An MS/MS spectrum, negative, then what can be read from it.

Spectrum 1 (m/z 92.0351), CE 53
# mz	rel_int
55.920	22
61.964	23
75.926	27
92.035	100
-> Ion formula probably C2H6NO3-. Retention 1709 s.

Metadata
Species: Rattus norvegicus
Instrument: Thermo Q Exactive Orbitrap
Preparation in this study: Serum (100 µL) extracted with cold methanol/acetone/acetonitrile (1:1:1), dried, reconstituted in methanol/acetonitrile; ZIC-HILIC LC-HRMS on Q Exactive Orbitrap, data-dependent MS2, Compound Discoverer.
Sample: material: serum; time: 3 weeks treatment; health: control (group housed); dose: 15 mg/kg/day; treatment: fluoxetine
Title: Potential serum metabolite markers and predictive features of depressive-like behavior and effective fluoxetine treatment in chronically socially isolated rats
